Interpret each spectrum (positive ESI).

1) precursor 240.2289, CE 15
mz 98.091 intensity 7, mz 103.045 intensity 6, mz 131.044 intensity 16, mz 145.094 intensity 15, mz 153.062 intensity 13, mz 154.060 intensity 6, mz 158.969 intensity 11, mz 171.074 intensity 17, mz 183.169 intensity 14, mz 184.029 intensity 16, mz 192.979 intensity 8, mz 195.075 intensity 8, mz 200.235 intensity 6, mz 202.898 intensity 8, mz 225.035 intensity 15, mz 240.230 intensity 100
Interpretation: Ion formula probably C15H30NO+. Possibly formed in the source. Much of the strong signal is not assigned to this ion. Eluted at 9.8 min.

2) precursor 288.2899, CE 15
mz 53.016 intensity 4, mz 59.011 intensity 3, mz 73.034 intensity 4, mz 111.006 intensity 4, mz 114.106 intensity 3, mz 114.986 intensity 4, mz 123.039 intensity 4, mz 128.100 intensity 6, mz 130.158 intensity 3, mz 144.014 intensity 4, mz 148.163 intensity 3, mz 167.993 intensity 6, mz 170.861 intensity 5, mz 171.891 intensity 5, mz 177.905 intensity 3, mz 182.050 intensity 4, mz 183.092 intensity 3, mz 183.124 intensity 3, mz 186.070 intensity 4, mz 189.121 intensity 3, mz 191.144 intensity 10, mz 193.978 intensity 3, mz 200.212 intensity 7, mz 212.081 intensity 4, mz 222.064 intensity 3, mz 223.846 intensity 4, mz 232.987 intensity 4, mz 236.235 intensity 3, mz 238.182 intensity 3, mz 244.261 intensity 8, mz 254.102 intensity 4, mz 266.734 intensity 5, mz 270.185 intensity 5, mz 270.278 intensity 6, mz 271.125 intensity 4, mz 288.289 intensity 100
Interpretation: Mass differences fit H2O to 270.278. Eluted at 10.0 min.

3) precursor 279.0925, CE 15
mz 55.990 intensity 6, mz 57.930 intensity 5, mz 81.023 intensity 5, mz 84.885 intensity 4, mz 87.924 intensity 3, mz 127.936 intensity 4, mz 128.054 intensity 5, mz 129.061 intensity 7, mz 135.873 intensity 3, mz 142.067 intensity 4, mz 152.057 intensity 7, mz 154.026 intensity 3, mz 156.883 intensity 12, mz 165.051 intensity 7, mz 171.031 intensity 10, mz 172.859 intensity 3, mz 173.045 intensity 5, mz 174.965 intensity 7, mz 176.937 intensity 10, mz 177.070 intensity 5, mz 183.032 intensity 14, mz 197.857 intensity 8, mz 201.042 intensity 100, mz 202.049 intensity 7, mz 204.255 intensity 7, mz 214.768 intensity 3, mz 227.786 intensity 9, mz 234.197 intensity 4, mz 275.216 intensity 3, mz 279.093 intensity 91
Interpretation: Ion formula C18H16OP+; adduct and structure open. Much of the strong signal is not assigned to this ion. Eluted at 10.4 min.

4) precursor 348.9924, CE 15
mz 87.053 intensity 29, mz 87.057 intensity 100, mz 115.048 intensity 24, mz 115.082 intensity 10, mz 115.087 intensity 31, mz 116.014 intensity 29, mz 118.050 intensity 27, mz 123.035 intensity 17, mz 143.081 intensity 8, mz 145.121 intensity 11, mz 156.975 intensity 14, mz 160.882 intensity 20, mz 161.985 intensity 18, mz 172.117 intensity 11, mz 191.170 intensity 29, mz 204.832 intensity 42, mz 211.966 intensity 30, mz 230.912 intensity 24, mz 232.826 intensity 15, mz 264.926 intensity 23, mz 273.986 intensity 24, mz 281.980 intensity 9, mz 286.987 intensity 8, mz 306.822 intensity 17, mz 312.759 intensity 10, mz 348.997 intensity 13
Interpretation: Unassigned. Eluted at 10.4 min.

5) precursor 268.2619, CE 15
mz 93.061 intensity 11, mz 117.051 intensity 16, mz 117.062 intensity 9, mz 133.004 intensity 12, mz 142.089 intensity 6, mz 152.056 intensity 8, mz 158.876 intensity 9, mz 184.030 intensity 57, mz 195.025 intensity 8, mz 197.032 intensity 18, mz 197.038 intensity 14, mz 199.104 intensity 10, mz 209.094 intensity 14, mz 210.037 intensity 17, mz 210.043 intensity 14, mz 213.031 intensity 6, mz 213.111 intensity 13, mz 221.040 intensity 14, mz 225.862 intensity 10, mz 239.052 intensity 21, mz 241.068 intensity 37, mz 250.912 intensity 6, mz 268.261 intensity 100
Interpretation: Ion formula probably C17H34NO+. This scan alone may not settle the call. Much of the strong signal is not assigned to this ion. Eluted at 10.7 min.

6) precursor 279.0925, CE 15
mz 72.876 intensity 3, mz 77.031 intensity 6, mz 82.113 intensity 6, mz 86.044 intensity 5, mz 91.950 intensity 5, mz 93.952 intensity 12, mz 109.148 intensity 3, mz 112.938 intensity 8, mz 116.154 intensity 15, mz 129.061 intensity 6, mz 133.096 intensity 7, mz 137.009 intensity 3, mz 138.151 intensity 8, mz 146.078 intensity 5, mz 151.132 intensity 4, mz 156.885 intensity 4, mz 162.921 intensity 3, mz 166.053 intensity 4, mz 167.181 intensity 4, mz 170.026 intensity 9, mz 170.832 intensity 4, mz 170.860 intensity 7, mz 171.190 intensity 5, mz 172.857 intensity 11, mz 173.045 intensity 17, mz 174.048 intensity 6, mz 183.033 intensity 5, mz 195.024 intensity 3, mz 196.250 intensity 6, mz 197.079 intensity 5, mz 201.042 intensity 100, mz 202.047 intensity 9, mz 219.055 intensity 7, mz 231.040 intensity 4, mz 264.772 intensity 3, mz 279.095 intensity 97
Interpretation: Ion formula C18H16OP+; adduct and structure open. Much of the strong signal is not assigned to this ion. Eluted at 10.8 min.

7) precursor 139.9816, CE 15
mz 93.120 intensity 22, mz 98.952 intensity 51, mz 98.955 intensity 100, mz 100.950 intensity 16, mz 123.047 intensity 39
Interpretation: Likely inorganic or metal-containing ion. This scan alone may not settle the call. Estimated probability 0.78. Eluted at 10.9 min.

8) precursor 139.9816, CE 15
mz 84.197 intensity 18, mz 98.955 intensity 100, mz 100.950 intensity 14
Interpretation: Likely inorganic or metal-containing ion. Estimated probability 0.80. Eluted at 10.9 min.

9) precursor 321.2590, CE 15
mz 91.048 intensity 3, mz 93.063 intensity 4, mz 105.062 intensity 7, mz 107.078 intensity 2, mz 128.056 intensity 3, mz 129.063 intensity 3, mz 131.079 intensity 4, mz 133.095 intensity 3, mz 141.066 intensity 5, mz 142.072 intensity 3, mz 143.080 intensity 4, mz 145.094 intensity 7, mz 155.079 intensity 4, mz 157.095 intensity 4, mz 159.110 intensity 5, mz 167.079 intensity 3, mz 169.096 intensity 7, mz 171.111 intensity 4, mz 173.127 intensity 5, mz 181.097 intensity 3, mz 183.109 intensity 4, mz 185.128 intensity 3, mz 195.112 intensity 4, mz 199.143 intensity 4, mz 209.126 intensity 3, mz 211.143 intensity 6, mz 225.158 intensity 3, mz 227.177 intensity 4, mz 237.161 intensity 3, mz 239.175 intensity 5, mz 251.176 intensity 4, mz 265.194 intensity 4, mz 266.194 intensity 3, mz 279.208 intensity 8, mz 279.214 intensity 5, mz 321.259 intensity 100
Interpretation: Mass differences fit C3H6 to 279.214, C4H8 to 265.194. Eluted at 11.0 min.

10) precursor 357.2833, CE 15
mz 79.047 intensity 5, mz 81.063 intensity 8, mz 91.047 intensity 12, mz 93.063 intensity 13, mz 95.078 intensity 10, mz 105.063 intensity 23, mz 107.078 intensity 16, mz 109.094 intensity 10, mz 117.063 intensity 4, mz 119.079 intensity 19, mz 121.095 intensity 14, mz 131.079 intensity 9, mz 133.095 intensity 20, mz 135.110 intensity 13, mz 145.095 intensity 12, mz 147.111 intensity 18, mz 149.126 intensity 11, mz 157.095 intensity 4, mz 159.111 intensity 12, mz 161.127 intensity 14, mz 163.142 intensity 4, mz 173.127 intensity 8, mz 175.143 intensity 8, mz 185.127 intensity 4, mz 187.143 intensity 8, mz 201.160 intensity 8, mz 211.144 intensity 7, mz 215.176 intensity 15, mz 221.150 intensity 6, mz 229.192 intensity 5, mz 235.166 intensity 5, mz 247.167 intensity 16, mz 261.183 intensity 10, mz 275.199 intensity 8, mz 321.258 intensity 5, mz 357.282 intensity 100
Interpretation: Unassigned. Eluted at 11.0 min.

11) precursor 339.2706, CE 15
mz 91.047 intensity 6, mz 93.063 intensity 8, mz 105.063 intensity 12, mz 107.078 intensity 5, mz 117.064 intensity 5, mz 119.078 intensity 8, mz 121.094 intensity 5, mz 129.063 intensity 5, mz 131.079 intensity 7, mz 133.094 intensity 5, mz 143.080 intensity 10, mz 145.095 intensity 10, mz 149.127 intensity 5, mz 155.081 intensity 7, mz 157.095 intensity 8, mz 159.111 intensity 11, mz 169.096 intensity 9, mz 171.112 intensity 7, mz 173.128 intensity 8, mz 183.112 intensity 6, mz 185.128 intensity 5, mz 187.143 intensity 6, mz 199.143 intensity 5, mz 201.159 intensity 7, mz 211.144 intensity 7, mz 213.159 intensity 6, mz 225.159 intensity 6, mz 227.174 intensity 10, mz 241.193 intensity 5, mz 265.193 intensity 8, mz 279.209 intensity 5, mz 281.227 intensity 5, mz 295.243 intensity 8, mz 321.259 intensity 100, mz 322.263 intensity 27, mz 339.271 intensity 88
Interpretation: Candidate ion formulas, none certain: C24H35O+ 0.79. Under C24H35O+: peaks explained: 321.259 C24H33+, 295.243 C22H31+, 281.227 C21H29+, 279.209 C21H27+, 265.193 C20H25+, 241.193 C18H25+. Mass differences fit H2O to 321.259. Eluted at 11.0 min.

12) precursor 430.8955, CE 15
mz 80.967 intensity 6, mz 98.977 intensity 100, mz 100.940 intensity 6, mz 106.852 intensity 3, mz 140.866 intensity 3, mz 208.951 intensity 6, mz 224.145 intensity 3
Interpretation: Likely inorganic or metal-containing ion. Estimated probability 0.80. Eluted at 11.2 min.

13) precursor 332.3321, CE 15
mz 65.032 intensity 3, mz 71.066 intensity 4, mz 91.048 intensity 14, mz 92.049 intensity 6, mz 130.124 intensity 4, mz 130.921 intensity 2, mz 133.097 intensity 3, mz 167.045 intensity 4, mz 174.074 intensity 2, mz 188.853 intensity 3, mz 201.844 intensity 4, mz 231.138 intensity 3, mz 232.829 intensity 4, mz 234.832 intensity 2, mz 240.267 intensity 39 <C16H34N+>, mz 240.762 intensity 3, mz 241.269 intensity 3, mz 242.268 intensity 4, mz 250.829 intensity 2, mz 257.114 intensity 3, mz 273.854 intensity 3, mz 280.850 intensity 2, mz 290.991 intensity 2, mz 293.083 intensity 4, mz 315.098 intensity 5, mz 316.930 intensity 2, mz 325.972 intensity 3, mz 332.333 intensity 100 <C23H42N+ precursor>
Interpretation: [M]+ of C23H42N; a weak lead is Benzyl-dimethyl-tetradecylammonium, CCCCCCCCCCCCCC[N+](C)(C)Cc1ccccc1 or something close to it. Estimated probability 0.62. Eluted at 11.2 min.
Ranked candidates for C23H42N [M]+: Benzyl-dimethyl-tetradecylammonium, CCCCCCCCCCCCCC[N+](C)(C)Cc1ccccc1, p=62% | not listed, p=38%

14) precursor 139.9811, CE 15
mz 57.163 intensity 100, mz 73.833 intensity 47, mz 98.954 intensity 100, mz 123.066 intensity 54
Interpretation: Likely inorganic or metal-containing ion. This scan alone may not settle the call. Estimated probability 0.78. Eluted at 11.5 min.

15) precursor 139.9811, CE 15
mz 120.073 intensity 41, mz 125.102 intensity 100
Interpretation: Likely inorganic or metal-containing ion. This scan alone may not settle the call. Estimated probability 0.77. Eluted at 11.6 min.

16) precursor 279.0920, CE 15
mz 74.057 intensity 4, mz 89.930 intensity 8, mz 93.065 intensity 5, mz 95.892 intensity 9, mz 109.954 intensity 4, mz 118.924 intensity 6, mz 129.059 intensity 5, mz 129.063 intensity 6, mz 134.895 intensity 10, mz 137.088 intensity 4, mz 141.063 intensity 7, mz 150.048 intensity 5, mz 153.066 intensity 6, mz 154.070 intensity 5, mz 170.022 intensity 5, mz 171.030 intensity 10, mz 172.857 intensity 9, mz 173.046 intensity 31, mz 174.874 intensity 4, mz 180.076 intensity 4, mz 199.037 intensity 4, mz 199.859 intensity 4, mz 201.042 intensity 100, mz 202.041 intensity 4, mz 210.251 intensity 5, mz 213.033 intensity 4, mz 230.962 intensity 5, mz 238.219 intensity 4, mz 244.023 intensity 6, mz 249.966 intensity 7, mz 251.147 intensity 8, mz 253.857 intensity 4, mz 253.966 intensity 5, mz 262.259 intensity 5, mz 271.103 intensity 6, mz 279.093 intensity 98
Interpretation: Ion formula C18H16OP+; adduct and structure open. Much of the strong signal is not assigned to this ion. Eluted at 11.6 min.

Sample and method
Instrument: Waters SYNAPT G2-S
